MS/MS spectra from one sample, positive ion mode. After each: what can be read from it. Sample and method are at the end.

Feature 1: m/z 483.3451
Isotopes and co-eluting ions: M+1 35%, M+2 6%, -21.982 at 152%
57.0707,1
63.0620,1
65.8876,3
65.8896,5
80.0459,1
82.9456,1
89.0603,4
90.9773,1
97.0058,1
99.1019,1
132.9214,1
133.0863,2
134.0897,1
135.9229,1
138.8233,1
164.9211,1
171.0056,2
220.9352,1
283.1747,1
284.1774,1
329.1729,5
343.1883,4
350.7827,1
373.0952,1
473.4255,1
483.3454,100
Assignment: Best ion formula, uncertain: C29H48NaO4+. This scan alone may not settle the call. Eluted at 7.6 min. CE 27.5.

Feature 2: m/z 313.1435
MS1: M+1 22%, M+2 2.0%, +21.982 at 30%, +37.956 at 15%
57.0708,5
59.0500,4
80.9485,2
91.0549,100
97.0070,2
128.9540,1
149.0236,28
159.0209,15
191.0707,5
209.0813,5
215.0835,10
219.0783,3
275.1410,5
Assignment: Assigned ions: 209.0813 C11H13O4+, 149.0236 C8H5O3+, 91.0549 C7H7+. Likely Benzyl butyl phthalate, CCCCOC(=O)c1ccccc1C(=O)OCc1ccccc1 or a close isomer (C19H20O4, [M+H]+). Confidence 0.83. Eluted at 7.6 min. CE 27.5.
Chance of each structure for C19H20O4 [M+H]+: Benzyl butyl phthalate, CCCCOC(=O)c1ccccc1C(=O)OCc1ccccc1, p=83% | something else, p=17%

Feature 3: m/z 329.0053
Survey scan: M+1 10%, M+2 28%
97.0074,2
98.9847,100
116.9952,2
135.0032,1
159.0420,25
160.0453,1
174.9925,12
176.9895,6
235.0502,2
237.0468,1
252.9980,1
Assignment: Best ion formula, uncertain: C9H19Cl3O4P+. The selected precursor is its M+2 isotope peak. Eluted at 7.6 min. CE 27.5.

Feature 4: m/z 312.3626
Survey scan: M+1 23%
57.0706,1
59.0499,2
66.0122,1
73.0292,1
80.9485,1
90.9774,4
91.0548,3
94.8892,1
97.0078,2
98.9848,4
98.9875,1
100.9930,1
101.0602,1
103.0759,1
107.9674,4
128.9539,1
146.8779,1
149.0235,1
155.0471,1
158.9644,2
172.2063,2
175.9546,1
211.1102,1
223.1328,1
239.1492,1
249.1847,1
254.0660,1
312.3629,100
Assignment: Best ion formula, uncertain: C21H46N+. This spectrum alone may not be enough to confirm it. Eluted at 7.6 min. CE 27.5.

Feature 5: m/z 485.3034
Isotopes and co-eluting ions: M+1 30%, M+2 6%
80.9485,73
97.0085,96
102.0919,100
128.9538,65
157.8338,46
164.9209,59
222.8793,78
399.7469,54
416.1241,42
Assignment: Best ion formula, uncertain: C28H46KO4+. This ion alone may not settle the call. Eluted at 7.7 min. CE 27.5.

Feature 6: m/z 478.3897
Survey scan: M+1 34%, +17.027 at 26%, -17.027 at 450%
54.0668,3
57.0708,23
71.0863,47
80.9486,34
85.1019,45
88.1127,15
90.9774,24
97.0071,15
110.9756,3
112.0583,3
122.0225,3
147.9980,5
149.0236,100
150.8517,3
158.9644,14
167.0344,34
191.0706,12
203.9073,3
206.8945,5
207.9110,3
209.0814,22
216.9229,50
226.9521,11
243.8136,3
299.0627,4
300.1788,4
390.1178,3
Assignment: Peaks explained: 149.0236 C8H5O3+, 71.0863 C5H11+. Best ion formula, uncertain: C29H52NO4+. Confidence 0.72. Eluted at 7.7 min. CE 27.5.
Chance of each structure for C29H48O4 [M+NH4]+: 1-O-decyl 2-O-undecyl benzene-1,2-dicarboxylate, CCCCCCCCCCCOC(=O)c1ccccc1C(=O)OCCCCCCCCCC, p=12% | 2-O-octadecyl 1-O-propyl benzene-1,2-dicarboxylate, CCCCCCCCCCCCCCCCCCOC(=O)c1ccccc1C(=O)OCCC, p=3% | something else, p=85%

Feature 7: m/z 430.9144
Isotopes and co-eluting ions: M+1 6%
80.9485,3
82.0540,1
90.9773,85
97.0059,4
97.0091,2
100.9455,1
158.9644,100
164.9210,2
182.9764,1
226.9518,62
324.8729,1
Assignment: Probably not a sample metabolite as such: salt cluster ion, C6H6O12Na7+. Confidence 0.84. Eluted at 7.7 min. CE 27.5.

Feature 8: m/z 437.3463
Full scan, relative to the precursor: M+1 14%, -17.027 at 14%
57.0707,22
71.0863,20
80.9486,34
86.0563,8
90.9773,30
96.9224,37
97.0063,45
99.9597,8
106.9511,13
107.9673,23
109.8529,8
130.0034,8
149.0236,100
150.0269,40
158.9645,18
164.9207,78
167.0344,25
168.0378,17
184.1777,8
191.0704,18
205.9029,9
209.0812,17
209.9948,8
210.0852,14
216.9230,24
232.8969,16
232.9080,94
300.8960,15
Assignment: Composition C26H46NO4+; not identified further. The selected precursor is its M+1 isotope peak. Eluted at 7.7 min. CE 27.5.

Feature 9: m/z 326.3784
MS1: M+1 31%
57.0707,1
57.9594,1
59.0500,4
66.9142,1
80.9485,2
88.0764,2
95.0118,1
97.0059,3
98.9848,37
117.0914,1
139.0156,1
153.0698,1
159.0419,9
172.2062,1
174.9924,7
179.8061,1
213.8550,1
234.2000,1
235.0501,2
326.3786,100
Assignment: Low-mass fragments fit 88.0764 C4H10NO+, 59.0500 C3H7O+. No formula scored well. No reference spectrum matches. Eluted at 7.7 min. CE 27.5.

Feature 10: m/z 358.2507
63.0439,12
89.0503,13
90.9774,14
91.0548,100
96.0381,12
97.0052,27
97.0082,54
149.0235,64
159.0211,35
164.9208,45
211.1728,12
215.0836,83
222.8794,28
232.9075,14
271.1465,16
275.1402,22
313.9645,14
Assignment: Low-mass fragments fit 91.0548 C7H7+, 63.0439 C2H7O2+. Candidate ion formulas, none certain: C19H37NO3P+ (score 0.27, explains 58%). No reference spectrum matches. The spectrum may be mixed. Eluted at 7.7 min. CE 27.5.

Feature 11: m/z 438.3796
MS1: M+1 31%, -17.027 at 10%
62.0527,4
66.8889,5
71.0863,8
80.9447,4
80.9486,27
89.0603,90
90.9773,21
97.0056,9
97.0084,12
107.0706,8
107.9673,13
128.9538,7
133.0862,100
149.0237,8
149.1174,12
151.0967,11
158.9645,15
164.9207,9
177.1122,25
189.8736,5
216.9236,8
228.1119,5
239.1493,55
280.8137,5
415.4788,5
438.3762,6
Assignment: Assigned ions: 239.1493 C10H23O6+, 151.0967 C6H15O4+, 149.1174 C7H17O3+. C23H52NO6+; most likely C23H48O6 as [M+NH4]+. No structure assigned. Confidence 0.88. Eluted at 7.7 min. CE 27.5.
Chance of each structure for C23H48O6 [M+NH4]+: 2-[2-[2-[2-(2-tridecoxyethoxy)ethoxy]ethoxy]ethoxy]ethanol, CCCCCCCCCCCCCOCCOCCOCCOCCOCCO, p=30% | CCCCCCCCCCCC(C)OCCOCCOCCOCCOCCO (in silico), p=7% | something else, p=63%

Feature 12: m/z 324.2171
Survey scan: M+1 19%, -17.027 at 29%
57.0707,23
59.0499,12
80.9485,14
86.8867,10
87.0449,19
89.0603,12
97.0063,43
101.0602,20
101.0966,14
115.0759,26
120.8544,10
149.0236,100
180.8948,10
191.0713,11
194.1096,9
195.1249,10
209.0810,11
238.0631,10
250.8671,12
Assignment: Peaks explained: 149.0236 C8H5O3+, 115.0759 C6H11O2+. C18H30NO4+; most likely C18H26O4 as [M+NH4]+. No structure assigned. Confidence 0.71. Eluted at 7.7 min. CE 27.5.
Chance of each structure for C18H26O4 [M+NH4]+: 2-O-heptyl 1-O-propyl benzene-1,2-dicarboxylate, CCCCCCCOC(=O)c1ccccc1C(=O)OCCC, p=16% | CCCOC(=O)c1ccccc1C(=O)OC(C(C)C)C(C)C, p=6% | 4-O-heptyl 1-O-propyl benzene-1,4-dicarboxylate, CCCCCCCOC(=O)c1ccc(C(=O)OCCC)cc1, p=5% | 3-O-heptyl 1-O-propyl benzene-1,3-dicarboxylate, CCCCCCCOC(=O)c1cccc(C(=O)OCCC)c1, p=3% | something else, p=70%

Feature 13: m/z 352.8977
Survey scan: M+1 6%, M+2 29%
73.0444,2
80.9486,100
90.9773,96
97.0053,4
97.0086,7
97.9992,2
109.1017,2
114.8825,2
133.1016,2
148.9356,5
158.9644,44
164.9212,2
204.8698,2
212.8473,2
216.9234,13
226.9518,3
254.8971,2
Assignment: Reads as inorganic or metal-containing ion. Confidence 0.80. Eluted at 7.7 min. CE 27.5.

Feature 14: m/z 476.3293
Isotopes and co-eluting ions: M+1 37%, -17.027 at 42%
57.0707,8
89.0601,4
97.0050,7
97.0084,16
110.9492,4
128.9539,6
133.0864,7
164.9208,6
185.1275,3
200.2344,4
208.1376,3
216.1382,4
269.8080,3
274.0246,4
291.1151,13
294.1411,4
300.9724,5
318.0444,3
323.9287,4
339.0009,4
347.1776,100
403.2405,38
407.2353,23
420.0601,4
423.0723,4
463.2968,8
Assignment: Main product ions: 403.2405 C24H36O3P+, 347.1776 C20H28O3P+, 291.1151 C16H20O3P+, 57.0707 C4H9+. [M+NH4]+ of C28H43O3P; best candidate, uncertain: bis(2,4-ditert-butylphenyl) hydrogen phosphite, CC(C)(C)c1ccc(OP(O)Oc2ccc(C(C)(C)C)cc2C(C)(C)C)c(C(C)(C)C)c1. Confidence 0.54. Eluted at 7.7 min. CE 27.5.
Chance of each structure for C28H43O3P [M+NH4]+: bis(2,4-ditert-butylphenyl) hydrogen phosphite, CC(C)(C)c1ccc(OP(O)Oc2ccc(C(C)(C)C)cc2C(C)(C)C)c(C(C)(C)C)c1, p=54% | something else, p=46%

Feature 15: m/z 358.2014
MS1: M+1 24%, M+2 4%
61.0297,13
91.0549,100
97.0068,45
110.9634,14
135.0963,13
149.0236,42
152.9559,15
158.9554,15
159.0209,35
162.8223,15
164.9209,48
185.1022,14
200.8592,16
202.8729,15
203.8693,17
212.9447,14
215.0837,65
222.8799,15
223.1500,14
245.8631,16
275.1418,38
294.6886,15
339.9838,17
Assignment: Best ion formula, uncertain: C21H28NO4+. This spectrum alone may not be enough to confirm it. Some main peaks are unassigned, so the spectrum may be mixed. Eluted at 7.7 min. CE 27.5.

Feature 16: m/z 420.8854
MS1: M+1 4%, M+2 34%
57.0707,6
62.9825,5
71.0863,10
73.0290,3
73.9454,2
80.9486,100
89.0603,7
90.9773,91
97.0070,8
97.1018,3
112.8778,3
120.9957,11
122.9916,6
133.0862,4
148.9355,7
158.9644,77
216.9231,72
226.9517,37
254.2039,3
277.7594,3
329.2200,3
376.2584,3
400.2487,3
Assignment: Reads as inorganic or metal-containing ion. Confidence 0.80. Eluted at 7.8 min. CE 27.5.

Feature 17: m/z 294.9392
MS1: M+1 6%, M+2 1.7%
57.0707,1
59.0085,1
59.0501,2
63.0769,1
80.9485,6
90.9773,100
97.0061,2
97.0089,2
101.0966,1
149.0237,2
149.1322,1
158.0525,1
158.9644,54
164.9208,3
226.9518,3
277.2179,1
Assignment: Reads as inorganic or metal-containing ion. Confidence 0.80. Eluted at 7.8 min. CE 27.5.

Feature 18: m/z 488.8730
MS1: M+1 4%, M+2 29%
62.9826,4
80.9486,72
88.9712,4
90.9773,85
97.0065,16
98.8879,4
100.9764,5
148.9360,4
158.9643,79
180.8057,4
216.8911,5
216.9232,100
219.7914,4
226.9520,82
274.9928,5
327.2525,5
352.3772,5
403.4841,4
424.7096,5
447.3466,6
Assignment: Reads as inorganic or metal-containing ion. Confidence 0.80. Eluted at 7.8 min. CE 27.5.

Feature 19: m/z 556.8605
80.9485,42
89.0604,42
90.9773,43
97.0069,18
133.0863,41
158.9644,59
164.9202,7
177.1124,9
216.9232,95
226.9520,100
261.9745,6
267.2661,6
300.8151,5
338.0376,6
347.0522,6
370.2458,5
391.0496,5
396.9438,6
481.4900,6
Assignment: Reads as inorganic or metal-containing ion. Confidence 0.80. Eluted at 7.8 min. CE 27.5.

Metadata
Organism or sample type: Homo sapiens
Mass spectrometer: Thermo Q Exactive Orbitrap
Study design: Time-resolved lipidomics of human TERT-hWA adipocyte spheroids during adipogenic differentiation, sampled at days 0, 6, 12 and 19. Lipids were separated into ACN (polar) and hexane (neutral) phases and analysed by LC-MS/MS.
Run details: strain: TERT-hWA; time: day 19; extract: hexane phase; treatment: adipogenic differentiation cocktail; method: hexane phase; reversed phase C18; positive mode; material: Adipocyte spheroids
Study: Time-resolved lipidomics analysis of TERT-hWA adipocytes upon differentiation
